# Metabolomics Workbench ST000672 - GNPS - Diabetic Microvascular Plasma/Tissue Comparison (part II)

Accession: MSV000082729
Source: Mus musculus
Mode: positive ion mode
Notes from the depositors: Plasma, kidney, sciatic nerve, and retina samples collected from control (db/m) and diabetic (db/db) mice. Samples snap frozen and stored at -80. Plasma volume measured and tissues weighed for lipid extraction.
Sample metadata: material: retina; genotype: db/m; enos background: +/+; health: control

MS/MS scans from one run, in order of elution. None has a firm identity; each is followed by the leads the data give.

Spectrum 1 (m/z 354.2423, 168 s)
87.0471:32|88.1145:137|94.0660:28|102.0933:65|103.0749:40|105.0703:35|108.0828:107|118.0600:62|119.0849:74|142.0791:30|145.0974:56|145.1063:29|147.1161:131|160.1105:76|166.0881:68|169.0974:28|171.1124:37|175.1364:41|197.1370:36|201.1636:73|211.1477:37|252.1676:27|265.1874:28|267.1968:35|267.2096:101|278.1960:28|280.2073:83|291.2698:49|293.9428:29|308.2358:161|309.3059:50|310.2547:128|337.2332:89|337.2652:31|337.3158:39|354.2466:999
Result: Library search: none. No formula scored well. Neutral losses: CO2 to 310.2547, CH2O2 to 308.2358. Low-mass fragments fit 119.0849 C9H11+, 105.0703 C8H9+, 94.0660 C6H8N+.

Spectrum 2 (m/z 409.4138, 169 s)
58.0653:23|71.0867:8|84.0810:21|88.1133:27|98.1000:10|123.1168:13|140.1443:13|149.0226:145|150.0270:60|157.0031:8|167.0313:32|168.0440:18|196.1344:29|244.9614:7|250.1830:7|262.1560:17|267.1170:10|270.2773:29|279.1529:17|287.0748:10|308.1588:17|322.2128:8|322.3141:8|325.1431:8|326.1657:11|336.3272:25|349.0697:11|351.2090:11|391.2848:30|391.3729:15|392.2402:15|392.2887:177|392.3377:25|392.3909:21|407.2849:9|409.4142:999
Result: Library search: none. No formula scored well. Low-mass fragments fit 140.1443 C9H18N+, 123.1168 C9H15+, 84.0810 C5H10N+, 58.0653 C3H8N+.

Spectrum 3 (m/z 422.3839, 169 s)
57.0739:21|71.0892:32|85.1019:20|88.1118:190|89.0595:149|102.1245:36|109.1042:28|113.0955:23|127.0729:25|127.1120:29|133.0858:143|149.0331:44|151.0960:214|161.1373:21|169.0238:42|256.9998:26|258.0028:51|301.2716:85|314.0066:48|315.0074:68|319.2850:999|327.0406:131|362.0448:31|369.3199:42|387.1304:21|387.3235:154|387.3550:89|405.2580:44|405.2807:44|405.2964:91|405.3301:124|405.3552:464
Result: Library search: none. No formula scored well. Low-mass fragments fit 89.0595 C4H9O2+, 88.1118 C5H14N+.

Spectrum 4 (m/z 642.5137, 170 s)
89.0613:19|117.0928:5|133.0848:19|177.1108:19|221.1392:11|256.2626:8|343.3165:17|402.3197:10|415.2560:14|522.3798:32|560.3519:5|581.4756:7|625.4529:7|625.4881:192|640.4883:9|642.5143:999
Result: Tentative composition C33H72NO10+. This spectrum alone may not be enough to confirm it.
Peaks:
m/z 221.1392 C10H21O5+
m/z 256.2626 C16H34NO+
m/z 415.2560 C18H39O10+
m/z 625.4881 C33H69O10+ (loss of NH3)
m/z 642.5143 precursor
Structure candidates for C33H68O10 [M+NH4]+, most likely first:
CCCCCCCCCCCCCCCOCCOCCOCCOCCOCCOCCOCCOCCOCCO 0.29
none of these 0.71

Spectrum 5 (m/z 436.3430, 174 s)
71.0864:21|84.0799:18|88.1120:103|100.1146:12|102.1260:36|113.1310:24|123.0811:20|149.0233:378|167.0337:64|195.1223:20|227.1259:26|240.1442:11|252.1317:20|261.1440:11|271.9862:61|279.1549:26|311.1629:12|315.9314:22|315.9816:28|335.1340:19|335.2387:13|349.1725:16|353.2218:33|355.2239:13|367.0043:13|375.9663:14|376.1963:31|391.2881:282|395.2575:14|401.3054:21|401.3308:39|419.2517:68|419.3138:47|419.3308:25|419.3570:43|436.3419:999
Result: Tentative composition C26H46NO4+. This spectrum alone may not be enough to confirm it.
Peaks:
m/z 71.0864 C5H11+
m/z 123.0811 C8H11O+
m/z 149.0233 C8H5O3+
m/z 167.0337 C8H7O4+
m/z 401.3054 C26H41O3+ (loss of H2O + NH3)
m/z 401.3308 C26H43NO2+•
m/z 419.3138 C26H43O4+ (loss of NH3)
m/z 436.3419 precursor

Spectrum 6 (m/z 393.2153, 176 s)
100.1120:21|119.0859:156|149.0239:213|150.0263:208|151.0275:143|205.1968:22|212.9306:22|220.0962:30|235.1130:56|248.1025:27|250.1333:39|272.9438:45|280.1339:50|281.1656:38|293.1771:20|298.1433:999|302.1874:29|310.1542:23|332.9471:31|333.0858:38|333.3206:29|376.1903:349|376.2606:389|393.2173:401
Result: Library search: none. No formula scored well. Neutral losses: NH3 to 376.1903. Low-mass fragments fit 119.0859 C9H11+.

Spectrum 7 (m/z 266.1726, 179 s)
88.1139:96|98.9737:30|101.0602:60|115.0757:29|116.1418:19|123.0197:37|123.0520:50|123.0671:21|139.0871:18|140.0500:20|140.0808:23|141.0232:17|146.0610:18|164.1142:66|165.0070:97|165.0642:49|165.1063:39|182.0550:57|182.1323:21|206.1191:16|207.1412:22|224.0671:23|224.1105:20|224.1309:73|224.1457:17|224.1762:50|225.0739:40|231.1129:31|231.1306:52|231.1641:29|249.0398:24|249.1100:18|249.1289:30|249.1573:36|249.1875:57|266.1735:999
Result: Ion formula C13H25NNaO3+; adduct and structure open. This ion alone may not settle the call.

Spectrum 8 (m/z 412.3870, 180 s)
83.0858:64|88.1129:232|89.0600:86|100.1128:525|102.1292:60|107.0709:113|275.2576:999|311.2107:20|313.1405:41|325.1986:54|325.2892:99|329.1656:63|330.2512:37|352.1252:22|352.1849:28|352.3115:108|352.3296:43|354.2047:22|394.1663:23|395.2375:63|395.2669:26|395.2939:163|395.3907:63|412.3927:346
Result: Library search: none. Formula candidates: C24H50N3O2+ 0.35. Low-mass fragments fit 107.0709 C4H11O3+, 100.1128 C6H14N+, 89.0600 C4H9O2+, 88.1129 C5H14N+, 83.0858 C6H11+.

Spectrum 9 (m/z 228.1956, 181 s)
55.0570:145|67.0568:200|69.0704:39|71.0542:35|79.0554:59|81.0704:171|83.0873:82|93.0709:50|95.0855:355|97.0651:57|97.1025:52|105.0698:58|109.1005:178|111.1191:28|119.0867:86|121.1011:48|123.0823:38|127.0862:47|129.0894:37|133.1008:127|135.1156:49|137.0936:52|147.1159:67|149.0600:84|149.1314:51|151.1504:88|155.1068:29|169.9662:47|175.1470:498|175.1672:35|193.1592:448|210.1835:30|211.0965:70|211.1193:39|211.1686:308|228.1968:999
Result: Ion formula C13H26NO2+; adduct and structure open. Likely class: Fatty Acyls.
Peaks:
m/z 69.0704 C5H9+ (loss of C8H17NO2)
m/z 79.0554 C6H7+ (loss of C7H19NO2)
m/z 81.0704 C6H9+ (loss of C7H17NO2)
m/z 93.0709 C7H9+ (loss of C6H17NO2)
m/z 95.0855 C7H11+ (loss of C6H15NO2)
m/z 97.0651 C6H9O+ (loss of C7H17NO)
m/z 105.0698 C8H9+ (loss of C5H17NO2)
m/z 109.1005 C8H13+ (loss of C5H13NO2)
m/z 119.0867 C9H11+ (loss of C4H15NO2)
m/z 121.1011 C9H13+ (loss of C4H13NO2)
m/z 133.1008 C10H13+ (loss of C3H13NO2)
m/z 147.1159 C11H15+ (loss of C2H11NO2)
m/z 155.1068 C9H15O2+ (loss of C4H11N)
m/z 193.1592 C13H21O+ (loss of H2O + NH3)
m/z 211.1686 C13H23O2+ (loss of NH3)
m/z 228.1968 precursor

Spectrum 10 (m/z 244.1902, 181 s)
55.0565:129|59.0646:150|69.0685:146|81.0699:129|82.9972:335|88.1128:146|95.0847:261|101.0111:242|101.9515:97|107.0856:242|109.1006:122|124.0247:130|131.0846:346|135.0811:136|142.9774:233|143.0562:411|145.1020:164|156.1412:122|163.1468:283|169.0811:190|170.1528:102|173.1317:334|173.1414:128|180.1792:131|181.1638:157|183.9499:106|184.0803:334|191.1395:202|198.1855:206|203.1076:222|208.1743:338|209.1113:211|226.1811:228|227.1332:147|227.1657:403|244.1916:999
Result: Ion formula C13H26NO3+; adduct and structure open.

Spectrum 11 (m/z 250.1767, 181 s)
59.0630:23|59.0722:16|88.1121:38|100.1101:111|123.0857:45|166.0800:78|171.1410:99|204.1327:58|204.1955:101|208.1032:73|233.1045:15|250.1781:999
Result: Ion formula C13H25NNaO2+; adduct and structure open. This ion alone may not settle the call.

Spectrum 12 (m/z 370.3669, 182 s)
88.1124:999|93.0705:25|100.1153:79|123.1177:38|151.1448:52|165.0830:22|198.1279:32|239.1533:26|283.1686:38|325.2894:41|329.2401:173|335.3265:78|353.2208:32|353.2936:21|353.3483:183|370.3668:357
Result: Ion formula C23H48NO2+; adduct and structure open. This scan alone may not settle the call.
Peaks:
m/z 88.1124 C5H14N+
m/z 370.3668 precursor

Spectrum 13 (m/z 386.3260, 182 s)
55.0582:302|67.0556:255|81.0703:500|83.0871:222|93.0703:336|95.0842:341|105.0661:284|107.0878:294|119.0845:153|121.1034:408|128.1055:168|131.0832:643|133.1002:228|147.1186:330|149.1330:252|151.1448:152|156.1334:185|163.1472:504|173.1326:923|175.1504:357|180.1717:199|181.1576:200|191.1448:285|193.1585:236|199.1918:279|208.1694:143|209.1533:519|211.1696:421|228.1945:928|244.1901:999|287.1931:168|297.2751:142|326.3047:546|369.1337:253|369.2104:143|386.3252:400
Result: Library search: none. Formula candidates: C22H44NO4+ 0.74. Under C22H44NO4+: fragments: 326.3047 C20H40NO2+, 244.1901 C13H26NO3+, 228.1945 C13H26NO2+, 211.1696 C13H23O2+, 209.1533 C13H21O2+, 208.1694 C13H22NO+, 193.1585 C13H21O+, 173.1326 C13H17+, 163.1472 C12H19+, 149.1330 C11H17+, 133.1002 C10H13+, 93.0703 C7H9+, 81.0703 C6H9+. Neutral losses: C2H4O2 to 326.3047.

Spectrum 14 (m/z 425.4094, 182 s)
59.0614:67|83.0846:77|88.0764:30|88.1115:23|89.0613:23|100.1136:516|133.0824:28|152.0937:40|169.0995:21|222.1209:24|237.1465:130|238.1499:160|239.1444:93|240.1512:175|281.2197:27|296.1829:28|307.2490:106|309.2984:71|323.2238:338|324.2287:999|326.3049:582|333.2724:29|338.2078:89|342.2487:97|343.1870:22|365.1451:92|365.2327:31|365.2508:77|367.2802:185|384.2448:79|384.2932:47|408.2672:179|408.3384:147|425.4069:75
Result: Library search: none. No formula scored well. Low-mass fragments fit 83.0846 C6H11+, 59.0614 C2H7N2+.

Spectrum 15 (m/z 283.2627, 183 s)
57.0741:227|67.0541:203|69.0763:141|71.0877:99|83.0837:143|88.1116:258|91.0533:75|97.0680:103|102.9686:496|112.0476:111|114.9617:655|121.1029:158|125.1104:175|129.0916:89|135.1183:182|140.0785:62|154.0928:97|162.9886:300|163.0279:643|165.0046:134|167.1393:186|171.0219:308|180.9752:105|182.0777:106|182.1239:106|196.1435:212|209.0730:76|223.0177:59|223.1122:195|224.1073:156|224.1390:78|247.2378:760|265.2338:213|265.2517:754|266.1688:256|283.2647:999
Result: Ion formula C18H35O2+; adduct and structure open.

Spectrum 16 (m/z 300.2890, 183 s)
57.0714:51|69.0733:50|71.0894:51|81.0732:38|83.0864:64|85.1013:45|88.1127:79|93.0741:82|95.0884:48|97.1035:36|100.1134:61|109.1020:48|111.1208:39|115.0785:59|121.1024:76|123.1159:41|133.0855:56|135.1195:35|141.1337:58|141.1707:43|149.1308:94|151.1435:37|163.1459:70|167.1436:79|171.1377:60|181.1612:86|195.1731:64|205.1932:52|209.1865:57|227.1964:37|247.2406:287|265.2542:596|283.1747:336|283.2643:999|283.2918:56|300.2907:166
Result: Tentative composition C18H38NO2+. This ion alone may not settle the call.
Peaks:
m/z 83.0864 C6H11+
m/z 85.1013 C6H13+
m/z 109.1020 C8H13+ (loss of C10H25NO2)
m/z 121.1024 C9H13+ (loss of C9H25NO2)
m/z 123.1159 C9H15+ (loss of C9H23NO2)
m/z 171.1377 C10H19O2+ (loss of C8H19N)
m/z 247.2406 C18H31+ (loss of 2 H2O + NH3)
m/z 265.2542 C18H33O+ (loss of H2O + NH3)
m/z 283.2643 C18H35O2+ (loss of NH3)
m/z 300.2907 precursor
